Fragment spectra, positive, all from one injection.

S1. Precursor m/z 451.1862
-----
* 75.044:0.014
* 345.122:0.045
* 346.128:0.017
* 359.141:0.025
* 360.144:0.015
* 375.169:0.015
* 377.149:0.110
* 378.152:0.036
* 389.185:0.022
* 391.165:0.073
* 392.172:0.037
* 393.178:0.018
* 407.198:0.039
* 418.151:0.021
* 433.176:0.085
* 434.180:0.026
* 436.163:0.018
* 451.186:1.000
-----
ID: Ion formula probably C25H27N2O6+. tR 1057 s.
Peak formulas, by exact mass: 75.044: C3H7O2+; 345.122: C21H17N2O3+; 359.141: C22H19N2O3+; 360.144: C19H22NO6+; 375.169: C23H23N2O3+; 377.149: C22H21N2O4+; 389.185: C24H25N2O3+; 391.165: C23H23N2O4+; 392.172: C23H24N2O4+•; 407.198: C24H27N2O4+; 418.151: C24H22N2O5+•; 433.176: C25H25N2O5+; 436.163: C24H24N2O6+•; 451.186: C25H27N2O6+ precursor

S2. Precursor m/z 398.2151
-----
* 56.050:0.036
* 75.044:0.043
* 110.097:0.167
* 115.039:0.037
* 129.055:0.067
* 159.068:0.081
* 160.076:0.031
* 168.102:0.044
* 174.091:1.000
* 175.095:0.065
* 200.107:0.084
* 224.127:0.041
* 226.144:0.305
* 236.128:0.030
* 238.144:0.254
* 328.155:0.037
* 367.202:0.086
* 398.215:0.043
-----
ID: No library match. Ranked ion formulas (unconfirmed): C20H32NO7+, score 0.18. Fragments with one fitting formula: 110.097 C7H12N+. tR 1054 s.

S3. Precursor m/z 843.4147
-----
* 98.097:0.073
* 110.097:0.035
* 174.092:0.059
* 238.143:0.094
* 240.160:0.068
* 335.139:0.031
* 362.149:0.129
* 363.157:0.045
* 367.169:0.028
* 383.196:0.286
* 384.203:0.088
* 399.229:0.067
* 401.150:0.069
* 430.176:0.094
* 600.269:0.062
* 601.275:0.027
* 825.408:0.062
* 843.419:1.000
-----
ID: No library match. Formula: undetermined. Mass differences fit H2O to 825.408. Fragments with one fitting formula: 110.097 C7H12N+, 98.097 C6H12N+. tR 1064 s.

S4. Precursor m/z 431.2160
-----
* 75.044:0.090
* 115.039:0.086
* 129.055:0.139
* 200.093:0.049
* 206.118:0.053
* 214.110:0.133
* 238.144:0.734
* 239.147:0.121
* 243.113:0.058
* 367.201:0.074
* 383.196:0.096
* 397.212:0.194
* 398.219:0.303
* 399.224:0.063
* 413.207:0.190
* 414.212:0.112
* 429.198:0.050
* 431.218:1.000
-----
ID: Tentatively CCC1CN2CCC3(OO)C(=Nc4cccc(OC)c43)C2CC1C(=COC)C(=O)OC or a related isomer (C23H30N2O6, [M+H]+). Class: Corynanthean-type alkaloids. tR 1043 s.
Peak formulas, by exact mass: 75.044: C3H7O2+; 115.039: C5H7O3+; 129.055: C6H9O3+; 200.093: C9H14NO4+; 206.118: C12H16NO2+; 214.110: C13H14N2O+•; 238.144: C13H20NO3+; 243.113: C14H15N2O2+; 367.201: C22H27N2O3+; 383.196: C22H27N2O4+; 413.207: C23H29N2O5+; 431.218: C23H31N2O6+ precursor
Chance of each structure for C23H30N2O6 [M+H]+: CCC1CN2CCC3(OO)C(=Nc4cccc(OC)c43)C2CC1C(=COC)C(=O)OC: 17%; not listed: 83%

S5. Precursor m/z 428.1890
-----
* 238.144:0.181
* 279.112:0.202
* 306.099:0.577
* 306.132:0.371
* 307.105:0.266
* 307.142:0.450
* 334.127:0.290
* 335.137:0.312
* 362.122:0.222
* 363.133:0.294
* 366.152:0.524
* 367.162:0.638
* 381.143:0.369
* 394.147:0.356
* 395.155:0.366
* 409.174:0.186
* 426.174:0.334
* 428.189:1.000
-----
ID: Ion formula probably C23H27N2O6+. What was isolated is the M+1 isotope of that ion. tR 1033 s.

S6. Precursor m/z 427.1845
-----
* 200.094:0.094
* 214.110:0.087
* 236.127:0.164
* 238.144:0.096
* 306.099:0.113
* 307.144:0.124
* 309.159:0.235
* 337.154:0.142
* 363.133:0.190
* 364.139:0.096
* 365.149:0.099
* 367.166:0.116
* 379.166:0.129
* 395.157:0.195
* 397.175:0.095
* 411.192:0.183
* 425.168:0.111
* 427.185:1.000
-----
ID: Reads as metal adduct ion. tR 1058 s.

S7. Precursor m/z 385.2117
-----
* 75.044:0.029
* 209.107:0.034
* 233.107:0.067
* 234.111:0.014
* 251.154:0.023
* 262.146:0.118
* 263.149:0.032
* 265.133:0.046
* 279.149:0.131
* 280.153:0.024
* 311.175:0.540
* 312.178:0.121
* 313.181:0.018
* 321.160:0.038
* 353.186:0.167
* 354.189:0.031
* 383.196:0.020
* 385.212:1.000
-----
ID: Ion formula probably C22H29N2O4+. tR 1037 s.
Peak formulas, by exact mass: 75.044: C3H7O2+; 209.107: C14H13N2+; 251.154: C17H19N2+; 262.146: C18H18N2+•; 265.133: C17H17N2O+; 279.149: C18H19N2O+; 311.175: C19H23N2O2+; 321.160: C20H21N2O2+; 353.186: C21H25N2O3+; 385.212: C22H29N2O4+ precursor

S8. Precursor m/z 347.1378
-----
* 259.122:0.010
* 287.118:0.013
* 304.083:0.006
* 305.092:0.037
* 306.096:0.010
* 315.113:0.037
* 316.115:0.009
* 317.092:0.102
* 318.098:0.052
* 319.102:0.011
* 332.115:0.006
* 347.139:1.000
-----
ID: Ion formula probably C21H19N2O3+. tR 1045 s.
Peak formulas, by exact mass: 259.122: C18H15N2+; 287.118: C19H15N2O+; 305.092: C18H13N2O3+; 315.113: C20H15N2O2+; 317.092: C19H13N2O3+; 347.139: C21H19N2O3+ precursor

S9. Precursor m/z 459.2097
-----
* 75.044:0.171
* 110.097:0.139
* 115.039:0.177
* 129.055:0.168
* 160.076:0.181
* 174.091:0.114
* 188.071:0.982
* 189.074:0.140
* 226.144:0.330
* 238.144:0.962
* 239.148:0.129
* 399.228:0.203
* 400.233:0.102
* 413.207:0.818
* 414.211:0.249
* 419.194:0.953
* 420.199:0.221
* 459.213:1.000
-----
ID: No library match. Formula: undetermined. Fragments with one fitting formula: 115.039 C5H7O3+, 110.097 C7H12N+, 75.044 C3H7O2+. tR 1042 s.

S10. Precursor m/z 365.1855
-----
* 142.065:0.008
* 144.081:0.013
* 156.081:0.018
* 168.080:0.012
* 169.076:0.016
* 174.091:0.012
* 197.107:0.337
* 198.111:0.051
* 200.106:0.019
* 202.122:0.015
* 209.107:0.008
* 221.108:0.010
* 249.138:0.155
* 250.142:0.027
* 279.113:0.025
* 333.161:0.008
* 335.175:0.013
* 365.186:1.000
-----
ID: Likely formula C22H24N2O3 ([M+H]+, ion C22H25N2O3+). tR 1055 s.
Peak formulas, by exact mass: 156.081: C11H10N+; 169.076: C11H9N2+; 197.107: C13H13N2+; 200.106: C13H14NO+; 202.122: C13H16NO+; 249.138: C17H17N2+; 279.113: C17H15N2O2+; 365.186: C22H25N2O3+ precursor

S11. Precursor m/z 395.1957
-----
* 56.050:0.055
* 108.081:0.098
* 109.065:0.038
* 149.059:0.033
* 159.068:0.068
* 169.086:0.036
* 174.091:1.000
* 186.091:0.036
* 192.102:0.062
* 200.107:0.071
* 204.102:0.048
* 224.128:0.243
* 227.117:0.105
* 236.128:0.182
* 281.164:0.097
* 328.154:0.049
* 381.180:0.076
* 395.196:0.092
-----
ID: Likely formula C23H26N2O4 ([M+H]+, ion C23H27N2O4+). tR 1035 s.
Peak formulas, by exact mass: 56.050: C3H6N+; 108.081: C7H10N+; 174.091: C11H12NO+; 192.102: C11H14NO2+; 200.107: C13H14NO+; 204.102: C12H14NO2+; 224.128: C12H18NO3+; 227.117: C14H15N2O+; 236.128: C13H18NO3+; 281.164: C18H21N2O+; 328.154: C19H22NO4+; 381.180: C22H25N2O4+; 395.196: C23H27N2O4+ precursor

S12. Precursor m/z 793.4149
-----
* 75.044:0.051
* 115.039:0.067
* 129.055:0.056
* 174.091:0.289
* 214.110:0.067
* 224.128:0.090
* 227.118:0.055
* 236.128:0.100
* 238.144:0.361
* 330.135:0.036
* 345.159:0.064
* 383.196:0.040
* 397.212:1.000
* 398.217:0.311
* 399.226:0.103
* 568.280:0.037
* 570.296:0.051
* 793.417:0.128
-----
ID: Ion formula probably C46H57N4O8+. tR 1041 s.
Peak formulas, by exact mass: 75.044: C3H7O2+; 115.039: C5H7O3+; 129.055: C6H9O3+; 174.091: C11H12NO+; 224.128: C12H18NO3+; 227.118: C14H15N2O+; 236.128: C13H18NO3+; 238.144: C13H20NO3+; 345.159: C22H21N2O2+; 383.196: C22H27N2O4+; 397.212: C23H29N2O4+; 570.296: C34H40N3O5+; 793.417: C46H57N4O8+ precursor

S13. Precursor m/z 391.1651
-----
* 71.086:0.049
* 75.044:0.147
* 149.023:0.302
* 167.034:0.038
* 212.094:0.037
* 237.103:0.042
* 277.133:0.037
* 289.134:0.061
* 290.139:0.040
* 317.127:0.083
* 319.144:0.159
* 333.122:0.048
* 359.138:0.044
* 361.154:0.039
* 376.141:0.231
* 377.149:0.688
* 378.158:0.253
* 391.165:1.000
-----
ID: Ion formula probably C23H23N2O4+. tR 1068 s.
Peak formulas, by exact mass: 71.086: C5H11+; 75.044: C3H7O2+; 149.023: C8H5O3+; 167.034: C8H7O4+; 237.103: C15H13N2O+; 277.133: C18H17N2O+; 289.134: C19H17N2O+; 317.127: C20H17N2O2+; 319.144: C20H19N2O2+; 333.122: C20H17N2O3+; 359.138: C22H19N2O3+; 361.154: C22H21N2O3+; 376.141: C22H20N2O4+•; 377.149: C22H21N2O4+; 378.158: C22H22N2O4+•; 391.165: C23H23N2O4+ precursor

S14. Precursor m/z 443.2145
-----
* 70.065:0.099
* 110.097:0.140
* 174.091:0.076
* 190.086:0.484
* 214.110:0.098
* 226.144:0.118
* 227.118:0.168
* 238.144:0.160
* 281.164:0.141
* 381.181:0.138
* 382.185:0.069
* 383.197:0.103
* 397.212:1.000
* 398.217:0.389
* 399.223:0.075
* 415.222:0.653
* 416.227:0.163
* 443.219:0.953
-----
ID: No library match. Formula: undetermined. Fragments with one fitting formula: 110.097 C7H12N+, 70.065 C4H8N+. tR 1043 s.

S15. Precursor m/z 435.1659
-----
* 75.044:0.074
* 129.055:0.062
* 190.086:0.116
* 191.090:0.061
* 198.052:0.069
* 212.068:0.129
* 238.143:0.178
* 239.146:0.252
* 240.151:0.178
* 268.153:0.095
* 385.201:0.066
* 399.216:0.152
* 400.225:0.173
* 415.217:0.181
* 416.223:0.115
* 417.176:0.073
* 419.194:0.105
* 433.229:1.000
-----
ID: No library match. Formula: undetermined. Fragments with one fitting formula: 75.044 C3H7O2+. tR 1050 s.

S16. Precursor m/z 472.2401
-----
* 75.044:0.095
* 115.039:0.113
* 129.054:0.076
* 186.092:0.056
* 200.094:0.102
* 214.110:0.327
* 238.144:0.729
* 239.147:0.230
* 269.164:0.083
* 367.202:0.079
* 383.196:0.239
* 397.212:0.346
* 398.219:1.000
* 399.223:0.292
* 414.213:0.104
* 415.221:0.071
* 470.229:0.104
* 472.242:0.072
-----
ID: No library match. Formula: undetermined. Fragments with one fitting formula: 115.039 C5H7O3+, 75.044 C3H7O2+. tR 1038 s.

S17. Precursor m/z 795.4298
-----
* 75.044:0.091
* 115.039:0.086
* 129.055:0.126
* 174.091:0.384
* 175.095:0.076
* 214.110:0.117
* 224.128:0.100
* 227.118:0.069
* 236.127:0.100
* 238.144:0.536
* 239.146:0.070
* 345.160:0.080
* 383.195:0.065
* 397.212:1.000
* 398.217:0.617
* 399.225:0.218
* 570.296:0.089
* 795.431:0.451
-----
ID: Possibly a dimer of the ion at 398.217. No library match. Formula: undetermined. Fragments with one fitting formula: 115.039 C5H7O3+, 75.044 C3H7O2+. tR 1044 s.

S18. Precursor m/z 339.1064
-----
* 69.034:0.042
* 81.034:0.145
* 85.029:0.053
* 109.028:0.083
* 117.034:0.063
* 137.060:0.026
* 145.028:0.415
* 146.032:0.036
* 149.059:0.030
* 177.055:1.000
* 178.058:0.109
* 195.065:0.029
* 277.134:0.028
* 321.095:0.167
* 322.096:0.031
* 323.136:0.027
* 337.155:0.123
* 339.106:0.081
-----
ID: Tentatively HY-N2723, COc1cc(C=CC(=O)OCC2OC(O)C(O)C(O)C2O)ccc1O or a related isomer (C16H20O9, [M+H-H2O]+). Class: Cinnamic acids and derivatives. tR 1054 s.
Peak formulas, by exact mass: 69.034: C4H5O+; 81.034: C5H5O+; 85.029: C4H5O2+; 109.028: C6H5O2+; 117.034: C8H5O+; 145.028: C9H5O2+; 177.055: C10H9O3+; 339.106: C16H19O8+ precursor
Chance of each structure for C16H20O9 [M+H-H2O]+: HY-N2723, COc1cc(C=CC(=O)OCC2OC(O)C(O)C(O)C2O)ccc1O: 19%; Feruloyl Hexoside, COc1cc(C=CC(=O)OC2OC(CO)C(O)C(O)C2O)ccc1O: 14%; not listed: 67%

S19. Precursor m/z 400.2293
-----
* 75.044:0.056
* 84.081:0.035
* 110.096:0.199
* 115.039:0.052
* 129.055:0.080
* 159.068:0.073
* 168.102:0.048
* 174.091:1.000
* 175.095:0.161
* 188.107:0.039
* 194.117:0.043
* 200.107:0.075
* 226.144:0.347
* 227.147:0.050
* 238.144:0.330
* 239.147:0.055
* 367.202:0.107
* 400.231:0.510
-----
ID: Tentatively Mitragynine, CCC1CN2CCc3c([nH]c4cccc(OC)c34)C2CC1C(=COC)C(=O)OC or a related isomer (C23H30N2O4, [M+H]+). What was isolated is the M+1 isotope of that ion. tR 1058 s.

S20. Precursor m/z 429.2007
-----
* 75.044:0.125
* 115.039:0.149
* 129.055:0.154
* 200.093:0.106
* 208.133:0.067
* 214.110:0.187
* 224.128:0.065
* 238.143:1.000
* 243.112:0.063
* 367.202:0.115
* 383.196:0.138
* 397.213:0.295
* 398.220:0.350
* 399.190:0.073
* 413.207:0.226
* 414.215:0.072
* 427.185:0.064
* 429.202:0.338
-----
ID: Likely formula C23H28N2O6 ([M+H]+, ion C23H29N2O6+). tR 1057 s.
Peak formulas, by exact mass: 75.044: C3H7O2+; 115.039: C5H7O3+; 129.055: C6H9O3+; 200.093: C9H14NO4+; 208.133: C12H18NO2+; 214.110: C13H14N2O+•; 224.128: C12H18NO3+; 238.143: C13H20NO3+; 243.112: C14H15N2O2+; 367.202: C22H27N2O3+; 383.196: C22H27N2O4+; 399.190: C22H27N2O5+; 429.202: C23H29N2O6+ precursor

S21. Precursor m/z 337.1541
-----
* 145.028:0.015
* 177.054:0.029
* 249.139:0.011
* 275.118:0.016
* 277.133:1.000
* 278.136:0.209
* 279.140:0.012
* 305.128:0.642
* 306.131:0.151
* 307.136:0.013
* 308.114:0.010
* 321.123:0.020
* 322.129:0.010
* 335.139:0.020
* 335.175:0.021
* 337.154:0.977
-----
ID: Likely formula C20H20N2O3 ([M+H]+, ion C20H21N2O3+). tR 1061 s.
Peak formulas, by exact mass: 277.133: C18H17N2O+; 305.128: C19H17N2O2+; 337.154: C20H21N2O3+ precursor

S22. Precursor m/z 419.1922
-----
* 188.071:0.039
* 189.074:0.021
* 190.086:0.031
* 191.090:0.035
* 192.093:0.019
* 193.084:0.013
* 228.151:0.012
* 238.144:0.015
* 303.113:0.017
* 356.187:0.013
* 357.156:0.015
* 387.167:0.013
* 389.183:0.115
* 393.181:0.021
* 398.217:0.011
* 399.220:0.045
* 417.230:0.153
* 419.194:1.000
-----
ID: Ion formula probably C23H28N2NaO4+. Another ion of the same compound would help confirm this. tR 1056 s.

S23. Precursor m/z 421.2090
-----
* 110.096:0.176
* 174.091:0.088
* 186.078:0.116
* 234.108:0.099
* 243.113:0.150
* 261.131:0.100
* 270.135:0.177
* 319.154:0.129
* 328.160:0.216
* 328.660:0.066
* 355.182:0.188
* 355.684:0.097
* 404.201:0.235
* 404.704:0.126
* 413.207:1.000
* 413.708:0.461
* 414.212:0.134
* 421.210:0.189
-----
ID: Composition C23H30N2NaO4+; not identified further. A better scan would help confirm this. Much of the strong signal is not assigned to this ion. tR 1064 s.

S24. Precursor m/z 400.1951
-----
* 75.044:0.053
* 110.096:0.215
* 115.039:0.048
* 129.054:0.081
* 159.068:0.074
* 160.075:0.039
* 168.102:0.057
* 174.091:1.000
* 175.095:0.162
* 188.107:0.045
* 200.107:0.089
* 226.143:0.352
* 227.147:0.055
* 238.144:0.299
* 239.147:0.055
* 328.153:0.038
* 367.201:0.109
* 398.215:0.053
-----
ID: Likely formula C22H26N2O5 ([M+H]+, ion C22H27N2O5+). What was isolated is the M+1 isotope of that ion. tR 1032 s.

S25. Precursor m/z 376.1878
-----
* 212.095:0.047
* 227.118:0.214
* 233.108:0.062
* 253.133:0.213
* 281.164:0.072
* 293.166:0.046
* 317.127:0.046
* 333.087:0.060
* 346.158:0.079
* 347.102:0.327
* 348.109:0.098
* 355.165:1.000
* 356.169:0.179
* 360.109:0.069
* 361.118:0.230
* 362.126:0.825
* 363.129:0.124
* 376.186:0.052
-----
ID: Ion formula probably C20H22N7O+. Much of the strong signal is not assigned to this ion. tR 1067 s.

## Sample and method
Organism: Mitragyna speciosa
MS platform: Q Exactive Plus
Material: leaf
Strain: red vein
Method: positive mode, Q Exactive Plus
Study: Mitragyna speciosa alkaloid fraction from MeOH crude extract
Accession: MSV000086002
